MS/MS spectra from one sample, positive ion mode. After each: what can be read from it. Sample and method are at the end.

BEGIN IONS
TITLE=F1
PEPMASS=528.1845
91.0548 2
93.0704 2
121.0651 6 C8H9O+
130.0654 1
137.0602 4 C8H9O2+
157.1017 1
164.0710 2
177.0546 2
180.0655 1
190.0864 19 C11H12NO2+
194.0814 4 C10H12NO3+
217.0713 14 C9H13O6+
222.1120 4
232.0943 12 C11H15NNaO3+
236.0918 2
238.0706 10 C11H12NO5+
250.1062 2
262.1056 7 C12H17NNaO4+
266.1026 12 C13H16NO5+
276.0830 2
304.1158 100 C14H19NNaO5+
326.1234 23 C15H20NO7+
346.1278 1
348.1055 22 C15H19NNaO7+
370.1661 2
392.1475 7 C21H23NNaO5+
484.1955 4
528.1846 54 C25H31NNaO10+ (precursor)
END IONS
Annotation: Ion formula probably C25H31NNaO10+. Estimated probability 0.59. Energy setting: 27.5.

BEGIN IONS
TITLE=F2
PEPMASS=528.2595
53.0394 2
67.0549 1
91.0548 5 C7H7+
93.0706 8 C7H9+
95.0498 1
103.0548 5 C8H7+
121.0651 100 C8H9O+
124.0396 2
138.0551 38 C7H8NO2+
164.0705 4
190.0500 4
192.0658 1
204.0661 2
206.0814 11 C11H12NO3+
218.0455 3
222.0761 5 C11H12NO4+
232.0603 1
234.0763 1
236.0553 5 C11H10NO5+
244.0971 2
250.0713 57 C12H12NO5+
330.1707 2
334.1647 13 C18H24NO5+
348.1807 90 C19H26NO5+
370.1281 2
390.1923 3
454.2229 5 C26H32NO6+ (loss of C3H6O2)
468.2400 7 C27H34NO6+ (loss of C2H4O2)
END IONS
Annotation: Ion formula probably C29H38NO8+. Estimated probability 0.83. Energy setting: 27.5.

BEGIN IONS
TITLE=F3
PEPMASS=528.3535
55.0551 33 C4H7+
67.0551 91 C5H7+
69.0344 50 C4H5O+
69.0708 25 C5H9+
79.0550 76 C6H7+
81.0343 83 C5H5O+
81.0706 100 C6H9+
85.0292 33 C4H5O2+
91.0549 64 C7H7+
93.0705 79 C7H9+
95.0862 75 C7H11+
97.0291 42 C5H5O2+
105.0705 45 C8H9+
107.0862 41 C8H11+
109.0285 27 C6H5O2+
109.1016 35 C8H13+
119.0859 37 C9H11+
121.1014 45 C9H13+
127.0390 27 C6H7O3+
131.0858 27 C10H11+
133.1016 30 C10H13+
135.1169 30 C10H15+
145.1007 24 C11H13+
159.1178 30 C12H15+
261.2223 33 C18H29O+
369.2427 35
387.2539 31
405.2632 45
END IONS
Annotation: Ion formula probably C28H50NO8+. Estimated probability 0.80. Energy setting: 27.5.

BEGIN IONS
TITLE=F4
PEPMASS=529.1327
57.0344 2 C3H5O+
61.0292 2 C2H5O2+
69.0344 5 C4H5O+
71.0499 3 C4H7O+
73.0291 2 C3H5O2+
81.0342 2 C5H5O+
85.0291 13 C4H5O2+
97.0291 4 C5H5O2+
98.9760 5
101.0089 2
119.0191 3
127.0392 4 C6H7O3+
137.0597 4 C8H9O2+
143.0187 2 C2H7O7+
145.0496 3 C6H9O4+
157.0349 4 C3H9O7+
161.0297 2
175.0452 2
219.0182 2
223.0684 4
225.0617 2 C7H13O8+
245.0509 2 C6H13O10+
265.0784 2
277.0780 5 C7H17O11+
337.0982 2 C9H21O13+
347.0814 4
367.1106 4
529.1317 100 C21H30KO13+ (precursor)
END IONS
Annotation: Ion formula probably C21H30KO13+. Estimated probability 0.56. Energy setting: 27.5.

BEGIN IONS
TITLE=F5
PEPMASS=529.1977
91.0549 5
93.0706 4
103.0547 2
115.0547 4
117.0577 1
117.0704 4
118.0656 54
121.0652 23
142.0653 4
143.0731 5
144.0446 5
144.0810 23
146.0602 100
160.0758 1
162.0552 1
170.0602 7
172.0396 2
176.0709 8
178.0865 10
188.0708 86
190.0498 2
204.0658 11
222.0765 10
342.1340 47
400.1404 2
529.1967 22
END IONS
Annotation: Low-mass fragments fit 144.0810 C10H10N+, 121.0652 C8H9O+, 118.0656 C8H8N+. Tentative formulas, best first: C30H29N2O7+ (100% of fragment height). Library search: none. Energy setting: 27.5.

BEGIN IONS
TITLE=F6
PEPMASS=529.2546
53.0393 1
55.0551 4 C4H7+
57.0345 3
67.0551 16 C5H7+
69.0708 5 C5H9+
79.0550 9 C6H7+
81.0706 13 C6H9+
83.0862 1
91.0549 4 C7H7+
93.0706 9 C7H9+
95.0862 11 C7H11+
105.0702 2
107.0860 5 C8H11+
109.1017 3
115.0368 1
119.0857 2
121.1015 3
131.0859 1
133.1012 1
135.1173 2
156.9749 2
176.9925 4 C3H7NaO5P+
195.0032 100 C3H9NaO6P+
213.0009 4
301.2026 1
335.2581 17 C21H35O3+
455.2054 2
529.2526 22 C24H43NaO9P+ (precursor)
END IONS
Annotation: Tentatively the lipid LPG 18:3 (C24H43O9P, [M+Na]+). Estimated probability 0.62. Energy setting: 27.5.

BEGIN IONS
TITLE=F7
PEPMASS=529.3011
55.0552 13 C4H7+
57.0345 8 C3H5O+
67.0551 65 C5H7+
69.0708 14 C5H9+
79.0550 36 C6H7+
81.0707 64 C6H9+
91.0549 19 C7H7+
93.0705 36 C7H9+
95.0862 49 C7H11+
105.0705 17 C8H9+
107.0861 30 C8H11+
109.1016 26 C8H13+
119.0858 11 C9H11+
121.1015 20 C9H13+
123.1172 14 C9H15+
131.0857 13 C10H11+
133.1017 11 C10H13+
135.1170 18 C10H15+
145.1012 11 C11H13+
147.1170 9 C11H15+
149.1326 12 C11H17+
159.1172 9 C12H15+
173.1331 10 C13H17+
195.0033 100
243.2112 14 C18H27+
261.2217 59 C18H29O+
335.2580 36 C21H35O3+
353.2688 55 C21H37O4+
END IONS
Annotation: Likely formula C27H44O10 ([M+H]+, ion C27H45O10+). Estimated probability 0.82. Energy setting: 27.5.
Ranked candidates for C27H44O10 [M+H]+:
- CCC=CCC=CCC=CCCCCCCCC(=O)OCC(O)COC1OC(C(=O)O)C(O)C(O)C1O (in silico) 13%
- none of these 87%

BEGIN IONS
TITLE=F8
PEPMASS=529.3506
55.0549 1 C4H7+
57.0343 1 C3H5O+
67.0551 6 C5H7+
69.0706 1 C5H9+
79.0548 3 C6H7+
81.0706 5 C6H9+
91.0547 2 C7H7+
93.0703 4 C7H9+
95.0860 3 C7H11+
97.0654 1 C6H9O+
105.0699 2 C8H9+
107.0856 2 C8H11+
109.1017 2 C8H13+
117.0700 1 C9H9+
119.0855 1 C9H11+
121.1013 1 C9H13+
131.0856 1 C10H11+
133.1011 1 C10H13+
135.1167 1 C10H15+
149.1333 1 C11H17+
161.1311 1
195.0995 9 C9H16NaO3+
251.1244 1
335.2569 1 C19H36NaO3+
357.2390 1
454.1666 1
526.5457 1
529.3491 100 C30H50NaO6+ (precursor)
END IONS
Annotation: Ion formula probably C30H50NaO6+. Energy setting: 27.5.

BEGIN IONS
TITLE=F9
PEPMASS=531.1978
53.0394 1
69.0342 1
84.0451 11 C4H6NO+
85.0291 19 C4H5O2+
86.0606 1
87.0448 1
91.0548 2
93.0704 2
95.0136 1
102.0555 9 C4H8NO2+
103.0549 1
112.0400 2
121.0651 11 C8H9O+
130.0501 100 C5H8NO3+
146.0602 2
164.0705 1
166.0501 2
180.0657 20 C9H10NO3+
188.0712 2
208.0602 1
222.0763 15 C11H12NO4+
328.1184 2
334.0927 1
351.1189 38 C16H19N2O7+
457.1600 7
END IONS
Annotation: Likely formula C26H30N2O10 ([M+H]+, ion C26H31N2O10+). Estimated probability 0.77. Energy setting: 27.5.

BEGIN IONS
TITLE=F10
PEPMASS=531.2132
53.0395 2
91.0549 9 C7H7+
93.0705 13 C7H9+
95.0499 2
103.0547 11 C8H7+
118.0656 14 C8H8N+
121.0651 98 C8H9O+
130.0653 3
142.0651 2
143.0735 3
144.0811 10 C10H10N+
146.0602 41 C9H8NO+
150.0551 5 C8H8NO2+
164.0708 12 C9H10NO2+
169.0764 3
170.0602 4
188.0708 47 C11H10NO2+
247.1232 2
265.0977 3
291.1131 14 C18H15N2O2+
293.1277 2
305.1284 4 C19H17N2O2+
337.1184 100 C19H17N2O4+
351.1341 32 C20H19N2O4+
379.1292 47 C21H19N2O5+
411.1570 2
457.1765 64 C27H25N2O5+ (loss of C3H6O2)
499.1885 7 C29H27N2O6+ (loss of CH4O)
END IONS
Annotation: Ion formula probably C30H31N2O7+. Estimated probability 0.83. Energy setting: 27.5.

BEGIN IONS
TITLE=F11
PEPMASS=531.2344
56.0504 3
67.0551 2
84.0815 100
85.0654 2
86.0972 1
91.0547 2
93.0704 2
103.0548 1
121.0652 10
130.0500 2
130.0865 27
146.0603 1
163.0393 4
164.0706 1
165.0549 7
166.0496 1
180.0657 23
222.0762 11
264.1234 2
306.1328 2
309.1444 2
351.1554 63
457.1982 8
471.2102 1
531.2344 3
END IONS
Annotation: Tentative formulas, best first: C27H35N2O9+ (90% of fragment height). If C27H35N2O9+: assigned ions: 457.1982 C24H29N2O7+, 351.1554 C17H23N2O6+, 222.0762 C11H12NO4+, 180.0657 C9H10NO3+, 165.0549 C9H9O3+, 130.0865 C6H12NO2+, 121.0652 C8H9O+, 84.0815 C5H10N+. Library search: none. Energy setting: 27.5.

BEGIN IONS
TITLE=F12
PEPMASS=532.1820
57.0343 2
85.0291 47 C4H5O2+
91.0550 3
93.0704 3
103.0545 2
107.0735 2
108.0810 2
120.0445 2
121.0651 19 C8H9O+
131.0338 5 C5H7O4+
135.0444 2
147.0443 5 C9H7O2+
148.0391 4 C8H6NO2+
151.0629 2
152.0709 4 C8H10NO2+
163.0390 11 C9H7O3+
164.0424 5
165.0547 3
166.0494 8 C8H8NO3+
180.0656 76 C9H10NO3+
190.0501 2
222.0762 10 C11H12NO4+
296.0763 3
310.0919 33 C14H16NO7+
338.0869 3
352.1026 100 C16H18NO8+
458.1450 16 C23H24NO9+ (loss of C3H6O2)
532.1814 7 C26H30NO11+ (precursor)
END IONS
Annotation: Likely formula C26H29NO11 ([M+H]+, ion C26H30NO11+). Estimated probability 0.80. Energy setting: 27.5.

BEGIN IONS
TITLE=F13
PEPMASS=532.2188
67.0549 5 C5H7+
69.0343 10 C4H5O+
69.0707 8 C5H9+
73.0292 6 C3H5O2+
81.0706 7 C6H9+
85.0291 11 C4H5O2+
87.0447 7 C4H7O2+
91.0548 14 C7H7+
95.0863 10 C7H11+
97.0292 9 C5H5O2+
105.0705 18 C8H9+
107.0860 7 C8H11+
109.1016 9 C8H13+
115.0394 9 C5H7O3+
119.0860 24 C9H11+
133.0496 10 C5H9O4+
137.0600 16 C8H9O2+
147.1172 8 C11H15+
166.0504 7 C8H8NO3+
180.0657 62 C9H10NO3+
203.1795 15 C15H23+
280.1190 16 C14H18NO5+
294.1338 86 C15H20NO5+
335.1031 7
336.1056 14 C13H20O10+•
336.1440 100 C17H22NO6+
458.1815 17 C24H28NO8+ (loss of C3H6O2)
472.1585 16
END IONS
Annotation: Likely formula C27H33NO10 ([M+H]+, ion C27H34NO10+). Estimated probability 0.72. Energy setting: 27.5.

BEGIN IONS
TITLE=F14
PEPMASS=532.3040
60.0817 17 C3H10N+
67.0551 2
71.0738 7
81.0706 3
86.0971 45 C5H12N+
91.0549 2
93.0704 2
95.0860 5 C7H11+
98.9848 3
104.1075 100 C5H14NO+
105.0704 2
113.0967 2
118.0656 5 C8H8N+
119.0690 2
121.0652 5 C8H9O+
125.0002 26 C2H6O4P+
144.0811 4
146.0602 15 C9H8NO+
147.0636 6
164.0709 4 C9H10NO2+
184.0735 77 C5H15NO4P+
188.0709 14 C11H10NO2+
189.0742 9
351.1339 4
352.1380 9
458.1803 5
514.2937 6 C26H45NO7P+ (loss of H2O)
532.3040 44 C26H47NO8P+ (precursor)
END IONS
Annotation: Tentatively the lipid PC 18:3 (C26H46NO8P, [M+H]+). Estimated probability 0.70. Energy setting: 27.5.

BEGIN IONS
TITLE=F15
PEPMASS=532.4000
69.0708 10 C5H9+
70.0803 23
81.0706 11 C6H9+
91.0547 12 C7H7+
93.0705 8 C7H9+
95.0859 19 C7H11+
105.0703 22 C8H9+
107.0857 8 C8H11+
119.0859 21 C9H11+
121.0654 8 C8H9O+
131.0856 9 C10H11+
133.1010 17 C10H13+
135.1169 14 C10H15+
145.1013 9 C11H13+
147.1165 7 C11H15+
149.0599 10 C9H9O2+
159.1178 8 C12H15+
163.1481 9 C12H19+
173.1330 11 C13H17+
180.0656 21 C9H10NO3+
189.1641 35 C14H21+
207.1745 61 C14H23O+
219.1387 12 C14H19O2+
294.1343 15 C15H20NO5+
336.1434 19
441.3366 97 C29H45O3+ (loss of C3H9NO2)
487.3431 100 C30H47O5+ (loss of C2H7N)
532.3967 25 C32H54NO5+ (precursor)
END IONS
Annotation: Ion formula probably C32H54NO5+. Estimated probability 0.83. Energy setting: 27.5.

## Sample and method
Organism listed for the study: Osmanthus fragrans
Acquired on: Q Exactive
Dataset: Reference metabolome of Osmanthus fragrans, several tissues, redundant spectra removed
